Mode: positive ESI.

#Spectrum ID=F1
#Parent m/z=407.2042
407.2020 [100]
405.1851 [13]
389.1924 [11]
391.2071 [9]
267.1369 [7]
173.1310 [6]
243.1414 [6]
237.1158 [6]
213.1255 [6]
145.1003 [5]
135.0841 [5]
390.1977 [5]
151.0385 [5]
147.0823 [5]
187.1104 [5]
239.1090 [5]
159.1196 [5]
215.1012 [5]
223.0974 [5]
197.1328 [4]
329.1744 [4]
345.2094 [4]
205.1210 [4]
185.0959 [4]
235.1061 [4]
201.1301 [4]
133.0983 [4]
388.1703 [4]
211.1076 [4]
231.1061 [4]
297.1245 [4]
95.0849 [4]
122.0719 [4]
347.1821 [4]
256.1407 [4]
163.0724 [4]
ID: Neutral losses: C2H4O2 to 347.1821. Assigned ions: 389.1924 C20H30NaO6+, 267.1369 C18H19O2+, 213.1255 C13H18NaO+, 145.1003 C11H13+. Best ion formula, uncertain: C20H32NaO7+. RT 3.4 min.

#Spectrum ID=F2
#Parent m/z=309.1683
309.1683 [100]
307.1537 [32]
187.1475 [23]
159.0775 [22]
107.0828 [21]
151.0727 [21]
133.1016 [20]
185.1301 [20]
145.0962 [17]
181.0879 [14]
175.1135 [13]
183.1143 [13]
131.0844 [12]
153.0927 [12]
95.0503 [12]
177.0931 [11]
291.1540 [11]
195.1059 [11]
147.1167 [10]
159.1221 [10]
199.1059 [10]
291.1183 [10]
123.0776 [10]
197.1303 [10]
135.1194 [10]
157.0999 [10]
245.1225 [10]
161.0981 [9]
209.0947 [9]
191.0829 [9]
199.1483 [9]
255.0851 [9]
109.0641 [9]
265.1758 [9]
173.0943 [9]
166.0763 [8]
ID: Neutral losses: C6H10O5 to 147.1167. Fragment formulas: 199.1483 C15H19+, 187.1475 C14H19+, 147.1167 C11H15+, 133.1016 C10H13+. Best ion formula, uncertain: C17H25O5+. RT 3.4 min.

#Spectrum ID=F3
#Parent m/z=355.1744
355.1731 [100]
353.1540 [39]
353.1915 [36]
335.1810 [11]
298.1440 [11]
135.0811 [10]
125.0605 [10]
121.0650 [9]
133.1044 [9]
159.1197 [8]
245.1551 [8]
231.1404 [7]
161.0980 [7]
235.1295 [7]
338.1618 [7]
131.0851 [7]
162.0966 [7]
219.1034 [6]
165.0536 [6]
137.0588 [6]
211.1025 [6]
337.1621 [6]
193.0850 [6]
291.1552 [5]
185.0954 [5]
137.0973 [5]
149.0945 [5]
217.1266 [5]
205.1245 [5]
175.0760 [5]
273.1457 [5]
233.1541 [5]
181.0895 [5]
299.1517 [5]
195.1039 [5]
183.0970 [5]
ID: By mass alone: 135.0811 C9H11O+, 131.0851 C10H11+, 121.0650 C8H9O+. No confident formula. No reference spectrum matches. RT 3.4 min.

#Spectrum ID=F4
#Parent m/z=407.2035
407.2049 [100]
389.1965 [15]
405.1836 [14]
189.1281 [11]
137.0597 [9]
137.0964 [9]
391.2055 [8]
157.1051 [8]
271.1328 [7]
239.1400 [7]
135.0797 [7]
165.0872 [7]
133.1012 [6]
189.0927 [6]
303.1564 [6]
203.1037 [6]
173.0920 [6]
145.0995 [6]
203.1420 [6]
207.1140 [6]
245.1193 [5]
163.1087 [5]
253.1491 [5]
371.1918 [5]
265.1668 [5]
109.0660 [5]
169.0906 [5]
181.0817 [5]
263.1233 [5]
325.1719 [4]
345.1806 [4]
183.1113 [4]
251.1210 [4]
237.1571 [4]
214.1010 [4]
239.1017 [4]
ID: Assigned ions: 189.1281 C13H17O+, 137.0597 C8H9O2+. Best ion formula, uncertain: C20H32NaO7+. RT 3.4 min.

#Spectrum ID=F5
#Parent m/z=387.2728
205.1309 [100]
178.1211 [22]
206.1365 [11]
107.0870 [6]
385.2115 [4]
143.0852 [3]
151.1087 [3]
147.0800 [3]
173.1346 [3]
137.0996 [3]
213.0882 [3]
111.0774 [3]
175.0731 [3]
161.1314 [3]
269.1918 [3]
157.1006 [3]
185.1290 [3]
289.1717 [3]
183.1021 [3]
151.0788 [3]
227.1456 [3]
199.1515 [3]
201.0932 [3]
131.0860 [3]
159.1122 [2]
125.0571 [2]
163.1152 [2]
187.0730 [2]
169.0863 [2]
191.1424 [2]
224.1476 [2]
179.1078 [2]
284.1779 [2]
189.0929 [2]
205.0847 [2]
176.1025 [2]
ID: Composition C20H36N4NaO2+; not identified further. This scan alone may not settle the call. RT 3.5 min.

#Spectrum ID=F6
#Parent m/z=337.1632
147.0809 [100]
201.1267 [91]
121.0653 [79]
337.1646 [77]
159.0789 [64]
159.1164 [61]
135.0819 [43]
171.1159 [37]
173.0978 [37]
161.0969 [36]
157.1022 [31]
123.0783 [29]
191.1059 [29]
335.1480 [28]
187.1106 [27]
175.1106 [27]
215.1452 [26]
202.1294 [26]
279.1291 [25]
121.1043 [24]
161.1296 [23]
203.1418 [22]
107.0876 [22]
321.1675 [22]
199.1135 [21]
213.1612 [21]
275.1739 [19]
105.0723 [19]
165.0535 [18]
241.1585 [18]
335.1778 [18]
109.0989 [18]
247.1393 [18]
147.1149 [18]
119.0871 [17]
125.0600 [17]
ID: Neutral losses: C6H10O4 to 191.1059, C6H10O5 to 175.1106. Fragment formulas: 201.1267 C14H17O+, 147.0809 C10H11O+. Best ion formula, uncertain: C18H25O6+. RT 3.5 min.

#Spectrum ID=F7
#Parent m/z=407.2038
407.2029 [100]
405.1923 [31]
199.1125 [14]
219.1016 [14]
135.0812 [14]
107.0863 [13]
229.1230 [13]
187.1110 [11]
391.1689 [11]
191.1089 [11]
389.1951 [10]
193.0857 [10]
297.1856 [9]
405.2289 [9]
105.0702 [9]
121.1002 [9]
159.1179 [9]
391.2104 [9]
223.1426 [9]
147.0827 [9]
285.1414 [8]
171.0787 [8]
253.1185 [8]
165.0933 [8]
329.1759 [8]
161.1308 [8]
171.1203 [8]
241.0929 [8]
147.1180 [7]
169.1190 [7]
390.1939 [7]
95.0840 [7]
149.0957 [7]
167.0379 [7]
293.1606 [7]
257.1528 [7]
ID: Main product ions: 389.1951 C20H30NaO6+, 219.1016 C13H15O3+, 199.1125 C14H15O+, 187.1110 C13H15O+, 135.0812 C9H11O+, 107.0863 C8H11+. Best ion formula, uncertain: C20H32NaO7+. RT 3.6 min.

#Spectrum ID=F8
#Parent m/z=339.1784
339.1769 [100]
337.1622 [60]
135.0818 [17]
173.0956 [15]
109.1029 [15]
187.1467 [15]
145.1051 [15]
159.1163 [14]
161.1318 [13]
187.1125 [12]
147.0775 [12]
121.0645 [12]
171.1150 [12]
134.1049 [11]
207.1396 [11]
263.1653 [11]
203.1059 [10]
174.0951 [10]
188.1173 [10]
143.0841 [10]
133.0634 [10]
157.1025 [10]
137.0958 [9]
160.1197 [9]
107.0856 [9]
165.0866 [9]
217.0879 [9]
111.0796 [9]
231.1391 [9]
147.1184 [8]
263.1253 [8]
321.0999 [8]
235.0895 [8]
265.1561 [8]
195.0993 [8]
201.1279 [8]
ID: Neutral losses: C6H12O6 to 159.1163. By mass alone: 161.1318 C12H17+, 159.1163 C12H15+, 107.0856 C8H11+. No confident formula. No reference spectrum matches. RT 3.6 min.

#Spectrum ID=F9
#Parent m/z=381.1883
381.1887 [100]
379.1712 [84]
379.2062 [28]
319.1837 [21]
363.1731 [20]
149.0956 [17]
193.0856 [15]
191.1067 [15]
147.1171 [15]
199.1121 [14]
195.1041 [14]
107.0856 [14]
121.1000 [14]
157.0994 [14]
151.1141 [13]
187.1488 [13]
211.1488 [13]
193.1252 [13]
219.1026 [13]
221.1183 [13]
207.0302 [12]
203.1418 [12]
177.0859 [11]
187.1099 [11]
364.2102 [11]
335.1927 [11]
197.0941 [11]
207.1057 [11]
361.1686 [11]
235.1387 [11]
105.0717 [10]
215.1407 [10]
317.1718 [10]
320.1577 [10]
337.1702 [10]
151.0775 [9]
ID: Neutral losses: CH2O2 + H2O to 317.1718. Best ion formula, uncertain: C18H30NaO7+. RT 3.6 min.

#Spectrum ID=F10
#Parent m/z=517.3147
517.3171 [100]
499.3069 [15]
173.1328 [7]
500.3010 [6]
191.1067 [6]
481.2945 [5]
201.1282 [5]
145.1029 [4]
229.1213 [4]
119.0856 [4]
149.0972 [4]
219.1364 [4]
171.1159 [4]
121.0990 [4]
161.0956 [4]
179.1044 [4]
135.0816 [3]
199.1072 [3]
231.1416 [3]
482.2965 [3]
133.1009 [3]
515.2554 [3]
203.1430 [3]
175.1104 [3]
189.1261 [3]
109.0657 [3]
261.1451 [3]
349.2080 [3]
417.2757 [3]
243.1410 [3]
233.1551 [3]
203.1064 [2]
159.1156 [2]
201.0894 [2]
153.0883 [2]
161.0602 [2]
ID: Neutral losses: 2 H2O to 481.2945. Fragments: 499.3069 C30H43O6+, 191.1067 C12H15O2+, 173.1328 C13H17+. Composition C30H45O7+; not identified further. RT 3.6 min.

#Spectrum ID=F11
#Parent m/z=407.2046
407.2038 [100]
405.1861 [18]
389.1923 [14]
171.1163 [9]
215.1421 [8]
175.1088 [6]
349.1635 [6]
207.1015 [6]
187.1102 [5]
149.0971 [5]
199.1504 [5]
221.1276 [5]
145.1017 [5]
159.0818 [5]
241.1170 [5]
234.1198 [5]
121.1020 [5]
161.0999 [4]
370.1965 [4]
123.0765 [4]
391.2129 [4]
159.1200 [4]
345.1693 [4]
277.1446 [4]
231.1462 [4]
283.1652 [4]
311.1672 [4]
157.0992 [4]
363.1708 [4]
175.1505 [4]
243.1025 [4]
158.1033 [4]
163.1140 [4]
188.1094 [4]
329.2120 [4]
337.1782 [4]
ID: Best ion formula, uncertain: C22H31O7+. This scan alone may not settle the call. RT 3.6 min.

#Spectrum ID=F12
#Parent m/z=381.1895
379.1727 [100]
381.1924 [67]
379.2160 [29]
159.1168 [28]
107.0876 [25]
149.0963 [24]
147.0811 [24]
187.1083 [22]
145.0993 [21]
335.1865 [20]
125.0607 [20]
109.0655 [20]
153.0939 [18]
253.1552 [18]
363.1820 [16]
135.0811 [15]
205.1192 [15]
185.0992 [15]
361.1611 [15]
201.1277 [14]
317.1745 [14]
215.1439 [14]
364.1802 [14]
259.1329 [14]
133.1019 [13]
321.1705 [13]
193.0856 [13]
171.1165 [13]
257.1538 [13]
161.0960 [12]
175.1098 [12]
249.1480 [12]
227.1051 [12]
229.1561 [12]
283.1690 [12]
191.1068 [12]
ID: Neutral losses: CH2O2 + H2O to 317.1745, C5H8O4 to 249.1480, C6H12O6 to 201.1277. Assigned ions: 335.1865 C19H27O5+, 159.1168 C12H15+, 149.0963 C10H13O+, 147.0811 C10H11O+, 135.0811 C9H11O+, 109.0655 C7H9O+. Best ion formula, uncertain: C20H29O7+. RT 3.6 min.

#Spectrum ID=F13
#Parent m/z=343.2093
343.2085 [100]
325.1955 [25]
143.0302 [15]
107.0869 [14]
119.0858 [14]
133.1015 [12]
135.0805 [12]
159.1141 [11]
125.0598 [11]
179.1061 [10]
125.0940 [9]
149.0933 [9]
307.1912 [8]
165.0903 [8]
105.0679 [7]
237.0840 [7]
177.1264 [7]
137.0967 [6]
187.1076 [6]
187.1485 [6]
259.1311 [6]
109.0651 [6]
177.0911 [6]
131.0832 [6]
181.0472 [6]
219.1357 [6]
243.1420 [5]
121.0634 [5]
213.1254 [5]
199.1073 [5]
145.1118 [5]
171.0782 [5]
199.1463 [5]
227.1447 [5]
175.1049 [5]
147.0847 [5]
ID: Best ion formula, uncertain: C16H32NaO6+. This scan alone may not settle the call. RT 3.7 min.

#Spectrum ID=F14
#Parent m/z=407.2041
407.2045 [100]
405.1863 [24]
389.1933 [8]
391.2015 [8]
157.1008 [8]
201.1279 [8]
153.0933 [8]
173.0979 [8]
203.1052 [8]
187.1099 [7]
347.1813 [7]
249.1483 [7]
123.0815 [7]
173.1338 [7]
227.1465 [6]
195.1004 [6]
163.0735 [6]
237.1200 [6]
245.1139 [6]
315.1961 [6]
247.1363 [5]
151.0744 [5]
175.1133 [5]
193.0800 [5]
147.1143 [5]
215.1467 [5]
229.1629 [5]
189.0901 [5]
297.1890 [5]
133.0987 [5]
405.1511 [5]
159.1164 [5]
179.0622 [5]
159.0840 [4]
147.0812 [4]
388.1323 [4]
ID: Neutral losses: H2O to 389.1933. Assigned ions: 389.1933 C20H30NaO6+, 347.1813 C18H28NaO5+, 249.1483 C15H21O3+, 201.1279 C14H17O+, 187.1099 C11H16NaO+, 157.1008 C12H13+. Best ion formula, uncertain: C20H32NaO7+. RT 3.7 min.

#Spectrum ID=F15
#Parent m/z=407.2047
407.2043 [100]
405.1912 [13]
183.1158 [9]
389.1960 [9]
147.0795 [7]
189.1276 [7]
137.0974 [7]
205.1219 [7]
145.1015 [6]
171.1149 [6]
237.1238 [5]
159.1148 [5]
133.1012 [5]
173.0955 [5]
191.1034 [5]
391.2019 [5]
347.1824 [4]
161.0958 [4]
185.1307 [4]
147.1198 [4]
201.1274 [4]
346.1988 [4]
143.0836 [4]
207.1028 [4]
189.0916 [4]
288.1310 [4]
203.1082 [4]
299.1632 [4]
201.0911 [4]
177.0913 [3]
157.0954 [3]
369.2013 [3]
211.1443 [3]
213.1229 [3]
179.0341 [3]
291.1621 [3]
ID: Neutral losses: C2H4O2 to 347.1824. Fragments: 389.1960 C22H29O6+, 183.1158 C14H15+. Best ion formula, uncertain: C22H31O7+. RT 3.7 min.

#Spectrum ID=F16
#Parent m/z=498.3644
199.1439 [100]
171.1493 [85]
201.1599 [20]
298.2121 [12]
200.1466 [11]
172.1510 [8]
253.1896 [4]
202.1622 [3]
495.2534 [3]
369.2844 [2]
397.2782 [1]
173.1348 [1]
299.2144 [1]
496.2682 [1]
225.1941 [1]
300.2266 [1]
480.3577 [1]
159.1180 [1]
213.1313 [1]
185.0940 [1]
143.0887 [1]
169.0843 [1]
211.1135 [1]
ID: Fragments: 199.1439 C10H19N2O2+, 171.1493 C9H19N2O+. Likely formula C25H47N5O5 ([M+H]+, ion C25H48N5O5+). Likely class: Carboxylic acids and derivatives. RT 3.7 min.
Candidates for C25H47N5O5 [M+H]+, with the chance of each: 12% CC(C)C(C=O)NC(=O)C(NC(=O)C(NC(=O)C(NC(=O)C(N)C(C)C)C(C)C)C(C)C)C(C)C (in silico); 88% none of these

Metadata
Organism: Atta texana
Mass spectrometer: maXis
Method: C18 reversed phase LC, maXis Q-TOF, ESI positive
Setting: trash location TT
Extract: dichloromethane-methanol (2:1)
Material: ant trash material
Title: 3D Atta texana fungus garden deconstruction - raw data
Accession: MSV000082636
